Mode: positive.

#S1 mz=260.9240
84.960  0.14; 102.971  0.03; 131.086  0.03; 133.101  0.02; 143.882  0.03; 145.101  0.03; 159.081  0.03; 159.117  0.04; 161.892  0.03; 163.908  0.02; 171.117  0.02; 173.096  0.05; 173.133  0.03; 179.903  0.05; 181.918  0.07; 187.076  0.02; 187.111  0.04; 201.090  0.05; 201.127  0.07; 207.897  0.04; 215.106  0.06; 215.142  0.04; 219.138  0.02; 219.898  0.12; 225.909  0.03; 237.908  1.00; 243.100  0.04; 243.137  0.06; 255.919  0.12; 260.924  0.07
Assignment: Reads as inorganic or metal-containing ion. Observed at 13.3 min.

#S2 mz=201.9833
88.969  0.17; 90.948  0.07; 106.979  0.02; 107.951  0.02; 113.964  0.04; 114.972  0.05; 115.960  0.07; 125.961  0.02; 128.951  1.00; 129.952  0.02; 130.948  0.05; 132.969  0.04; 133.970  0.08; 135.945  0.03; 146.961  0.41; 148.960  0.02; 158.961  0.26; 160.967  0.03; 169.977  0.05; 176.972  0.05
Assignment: Reads as inorganic or metal-containing ion. Observed at 13.4 min.

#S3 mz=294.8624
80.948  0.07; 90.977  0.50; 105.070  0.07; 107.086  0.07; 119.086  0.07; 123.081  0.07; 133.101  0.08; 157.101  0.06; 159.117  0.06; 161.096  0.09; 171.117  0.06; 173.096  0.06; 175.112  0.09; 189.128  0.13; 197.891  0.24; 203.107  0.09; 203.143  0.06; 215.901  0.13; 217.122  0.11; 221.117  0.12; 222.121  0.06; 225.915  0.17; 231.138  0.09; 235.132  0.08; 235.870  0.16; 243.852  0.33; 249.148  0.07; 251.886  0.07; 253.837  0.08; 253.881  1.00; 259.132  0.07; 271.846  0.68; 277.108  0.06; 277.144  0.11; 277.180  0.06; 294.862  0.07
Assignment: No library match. No formula scored well. Observed at 13.4 min.

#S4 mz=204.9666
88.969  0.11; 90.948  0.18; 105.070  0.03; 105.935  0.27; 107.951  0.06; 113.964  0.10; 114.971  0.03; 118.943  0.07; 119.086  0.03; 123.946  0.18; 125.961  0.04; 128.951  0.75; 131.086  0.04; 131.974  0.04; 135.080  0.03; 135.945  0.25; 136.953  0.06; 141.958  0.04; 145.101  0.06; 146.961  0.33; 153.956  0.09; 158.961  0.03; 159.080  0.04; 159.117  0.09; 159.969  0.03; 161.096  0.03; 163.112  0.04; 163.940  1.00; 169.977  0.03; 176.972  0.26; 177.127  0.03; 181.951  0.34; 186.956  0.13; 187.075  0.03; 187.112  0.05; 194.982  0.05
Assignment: Reads as inorganic or metal-containing ion. Observed at 13.4 min.

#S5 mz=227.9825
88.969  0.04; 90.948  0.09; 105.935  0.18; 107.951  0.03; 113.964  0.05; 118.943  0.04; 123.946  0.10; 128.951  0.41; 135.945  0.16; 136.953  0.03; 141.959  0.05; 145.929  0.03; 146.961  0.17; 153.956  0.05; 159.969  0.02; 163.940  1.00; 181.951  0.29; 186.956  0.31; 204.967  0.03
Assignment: Reads as inorganic or metal-containing ion. Observed at 13.5 min.

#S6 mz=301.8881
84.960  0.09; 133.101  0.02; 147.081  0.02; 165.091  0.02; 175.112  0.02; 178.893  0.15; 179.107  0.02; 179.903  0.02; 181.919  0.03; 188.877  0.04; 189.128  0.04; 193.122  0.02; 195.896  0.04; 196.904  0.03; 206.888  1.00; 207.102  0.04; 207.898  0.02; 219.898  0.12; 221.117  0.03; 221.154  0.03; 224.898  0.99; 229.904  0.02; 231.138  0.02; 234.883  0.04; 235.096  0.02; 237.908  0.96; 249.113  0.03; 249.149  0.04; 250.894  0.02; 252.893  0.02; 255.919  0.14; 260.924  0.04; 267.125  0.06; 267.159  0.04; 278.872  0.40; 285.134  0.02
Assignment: Reads as inorganic or metal-containing ion. Observed at 13.5 min.

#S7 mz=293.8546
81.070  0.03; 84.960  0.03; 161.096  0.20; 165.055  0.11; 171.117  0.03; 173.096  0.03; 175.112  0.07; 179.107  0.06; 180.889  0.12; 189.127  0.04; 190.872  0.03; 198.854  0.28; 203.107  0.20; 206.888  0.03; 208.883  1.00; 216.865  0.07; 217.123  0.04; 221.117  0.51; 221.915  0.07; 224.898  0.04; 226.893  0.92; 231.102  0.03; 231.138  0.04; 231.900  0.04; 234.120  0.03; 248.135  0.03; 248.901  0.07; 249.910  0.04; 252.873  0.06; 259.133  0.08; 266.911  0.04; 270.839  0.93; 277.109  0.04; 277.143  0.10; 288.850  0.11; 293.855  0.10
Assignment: Reads as inorganic or metal-containing ion. Observed at 13.6 min.

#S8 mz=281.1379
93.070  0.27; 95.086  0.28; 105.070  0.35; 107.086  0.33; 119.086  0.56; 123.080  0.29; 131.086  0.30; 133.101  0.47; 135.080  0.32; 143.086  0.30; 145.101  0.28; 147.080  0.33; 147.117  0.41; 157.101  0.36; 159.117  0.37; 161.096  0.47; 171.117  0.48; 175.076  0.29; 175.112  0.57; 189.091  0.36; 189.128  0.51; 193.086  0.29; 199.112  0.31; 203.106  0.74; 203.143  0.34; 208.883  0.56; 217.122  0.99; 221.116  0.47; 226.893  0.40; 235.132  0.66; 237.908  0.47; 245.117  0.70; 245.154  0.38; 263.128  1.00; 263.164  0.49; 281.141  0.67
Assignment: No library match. No formula scored well. Precursor loses H2O to 263.128, 2 H2O to 245.117, CH2O2 to 235.132, CH2O2 + H2O to 217.122. By mass alone: 147.117 C11H15+, 147.080 C10H11O+, 143.086 C11H11+, 131.086 C10H11+, 119.086 C9H11+, 107.086 C8H11+, 105.070 C8H9+, 93.070 C7H9+. Observed at 13.7 min.

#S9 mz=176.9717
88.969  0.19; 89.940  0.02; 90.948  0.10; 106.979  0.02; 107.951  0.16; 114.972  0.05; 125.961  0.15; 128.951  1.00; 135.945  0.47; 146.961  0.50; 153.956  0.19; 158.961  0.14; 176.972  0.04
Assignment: Reads as inorganic or metal-containing ion. Observed at 13.8 min.

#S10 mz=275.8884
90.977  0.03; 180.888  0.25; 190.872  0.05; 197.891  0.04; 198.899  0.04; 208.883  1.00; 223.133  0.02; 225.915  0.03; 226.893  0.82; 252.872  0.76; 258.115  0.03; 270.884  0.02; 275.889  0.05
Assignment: Reads as inorganic or metal-containing ion. Observed at 13.8 min.

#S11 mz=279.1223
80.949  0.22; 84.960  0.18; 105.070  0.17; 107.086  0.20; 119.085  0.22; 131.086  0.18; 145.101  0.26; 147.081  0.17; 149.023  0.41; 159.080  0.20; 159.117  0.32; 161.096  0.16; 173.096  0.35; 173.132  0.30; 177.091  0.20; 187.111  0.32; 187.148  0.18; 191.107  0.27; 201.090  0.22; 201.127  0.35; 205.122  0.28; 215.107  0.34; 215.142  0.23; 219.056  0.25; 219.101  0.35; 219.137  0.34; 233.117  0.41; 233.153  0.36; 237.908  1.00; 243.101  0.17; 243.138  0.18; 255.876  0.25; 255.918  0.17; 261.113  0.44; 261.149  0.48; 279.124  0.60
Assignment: Composition C15H19O5+; not identified further. Observed at 13.8 min.
Peaks: 105.070 C8H9+; 107.086 C8H11+; 119.085 C9H11+; 131.086 C10H11+; 147.081 C10H11O+; 149.023 C8H5O3+; 159.080 C11H11O+; 173.132 C13H17+; 177.091 C11H13O2+; 191.107 C12H15O2+ (C3H4O3 lost); 201.090 C13H13O2+ (C2H6O3 lost); 201.127 C14H17O+ (CH2O4 lost); 205.122 C13H17O2+ (C2H2O3 lost); 215.107 C14H15O2+ (CH2O2 + H2O lost); 219.101 C13H15O3+ (C2H4O2 lost); 233.117 C14H17O3+ (CH2O2 lost); 243.101 C15H15O3+ (2 H2O lost); 261.113 C15H17O4+ (H2O lost); 279.124 C15H19O5+ precursor

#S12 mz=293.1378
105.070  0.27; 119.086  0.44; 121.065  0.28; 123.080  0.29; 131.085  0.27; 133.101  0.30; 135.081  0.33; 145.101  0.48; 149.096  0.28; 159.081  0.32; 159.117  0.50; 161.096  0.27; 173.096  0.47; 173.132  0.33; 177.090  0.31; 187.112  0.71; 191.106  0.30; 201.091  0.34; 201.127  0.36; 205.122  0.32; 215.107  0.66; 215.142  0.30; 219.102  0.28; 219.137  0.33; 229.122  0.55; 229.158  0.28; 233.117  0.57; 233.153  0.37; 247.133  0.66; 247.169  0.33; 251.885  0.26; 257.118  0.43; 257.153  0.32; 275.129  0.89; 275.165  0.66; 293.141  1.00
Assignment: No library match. No formula scored well. Precursor loses H2O to 275.129, CH2O2 to 247.133, C2H4O2 to 233.117, CH2O2 + H2O to 229.122. By mass alone: 173.132 C13H17+, 131.085 C10H11+, 121.065 C8H9O+, 119.086 C9H11+, 105.070 C8H9+. Observed at 14.0 min.

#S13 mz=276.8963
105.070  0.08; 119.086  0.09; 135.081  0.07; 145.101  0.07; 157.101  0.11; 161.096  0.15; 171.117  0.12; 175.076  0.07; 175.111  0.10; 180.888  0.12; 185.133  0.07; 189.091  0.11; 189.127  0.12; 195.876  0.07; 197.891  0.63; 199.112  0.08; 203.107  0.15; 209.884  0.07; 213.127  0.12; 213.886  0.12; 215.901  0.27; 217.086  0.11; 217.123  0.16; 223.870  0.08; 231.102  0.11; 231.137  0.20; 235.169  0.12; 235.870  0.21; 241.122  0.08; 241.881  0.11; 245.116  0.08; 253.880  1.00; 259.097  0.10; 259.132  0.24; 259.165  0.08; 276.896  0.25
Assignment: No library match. No formula scored well. Observed at 14.0 min.

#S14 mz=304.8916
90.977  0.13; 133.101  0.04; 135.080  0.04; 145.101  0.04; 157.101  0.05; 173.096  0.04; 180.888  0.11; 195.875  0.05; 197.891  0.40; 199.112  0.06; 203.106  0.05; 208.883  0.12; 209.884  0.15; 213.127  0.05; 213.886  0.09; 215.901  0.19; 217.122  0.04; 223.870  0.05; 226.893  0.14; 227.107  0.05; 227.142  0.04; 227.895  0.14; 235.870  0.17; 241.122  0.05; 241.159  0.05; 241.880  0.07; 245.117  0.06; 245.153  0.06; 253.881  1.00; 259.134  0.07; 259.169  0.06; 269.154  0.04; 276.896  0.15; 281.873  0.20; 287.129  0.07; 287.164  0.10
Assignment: Reads as inorganic or metal-containing ion. Observed at 14.1 min.

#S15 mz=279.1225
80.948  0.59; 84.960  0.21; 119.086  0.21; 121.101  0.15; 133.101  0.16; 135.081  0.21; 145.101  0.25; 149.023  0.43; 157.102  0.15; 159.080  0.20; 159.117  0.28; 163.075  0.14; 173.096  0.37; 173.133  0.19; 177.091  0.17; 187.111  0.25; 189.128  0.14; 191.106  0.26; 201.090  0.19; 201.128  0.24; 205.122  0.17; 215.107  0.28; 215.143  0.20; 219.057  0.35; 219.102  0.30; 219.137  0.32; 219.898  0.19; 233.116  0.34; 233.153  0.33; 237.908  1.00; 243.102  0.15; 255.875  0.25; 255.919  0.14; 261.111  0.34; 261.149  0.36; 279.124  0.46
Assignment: Composition C15H19O5+; not identified further. Observed at 14.3 min.
Peaks: 119.086 C9H11+; 149.023 C8H5O3+; 159.080 C11H11O+; 163.075 C10H11O2+; 173.133 C13H17+; 177.091 C11H13O2+; 189.128 C13H17O+ (C2H2O4 lost); 191.106 C12H15O2+ (C3H4O3 lost); 201.128 C14H17O+ (CH2O4 lost); 205.122 C13H17O2+ (C2H2O3 lost); 215.107 C14H15O2+ (CH2O2 + H2O lost); 219.102 C13H15O3+ (C2H4O2 lost); 243.102 C15H15O3+ (2 H2O lost); 279.124 C15H19O5+ precursor

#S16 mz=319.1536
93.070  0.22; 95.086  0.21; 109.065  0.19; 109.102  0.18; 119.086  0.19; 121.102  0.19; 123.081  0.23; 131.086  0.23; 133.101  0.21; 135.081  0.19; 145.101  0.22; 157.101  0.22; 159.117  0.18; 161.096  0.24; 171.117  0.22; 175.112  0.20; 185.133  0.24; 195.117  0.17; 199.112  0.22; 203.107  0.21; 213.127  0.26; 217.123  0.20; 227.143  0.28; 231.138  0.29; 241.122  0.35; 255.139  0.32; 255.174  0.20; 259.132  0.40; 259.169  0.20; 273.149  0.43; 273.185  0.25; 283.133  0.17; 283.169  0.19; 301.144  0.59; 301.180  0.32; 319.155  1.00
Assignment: C18H23O5+; most likely C18H22O5 as [M+H]+. No structure assigned. Observed at 14.5 min.
Peaks: 93.070 C7H9+; 95.086 C7H11+; 109.065 C7H9O+; 109.102 C8H13+; 119.086 C9H11+; 131.086 C10H11+; 171.117 C13H15+; 185.133 C14H17+; 195.117 C15H15+; 199.112 C14H15O+; 203.107 C13H15O2+; 213.127 C15H17O+; 217.123 C14H17O2+; 227.143 C16H19O+ (C2H4O4 lost); 231.138 C15H19O2+ (C3H4O3 lost); 241.122 C16H17O2+ (C2H6O3 lost); 255.139 C17H19O2+ (CH2O2 + H2O lost); 259.132 C16H19O3+ (C2H4O2 lost); 273.149 C17H21O3+ (CH2O2 lost); 283.133 C18H19O3+ (2 H2O lost); 301.144 C18H21O4+ (H2O lost); 319.155 C18H23O5+ precursor

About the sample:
Source given for the study: environmental samples
MS platform: Q Exactive
Preparation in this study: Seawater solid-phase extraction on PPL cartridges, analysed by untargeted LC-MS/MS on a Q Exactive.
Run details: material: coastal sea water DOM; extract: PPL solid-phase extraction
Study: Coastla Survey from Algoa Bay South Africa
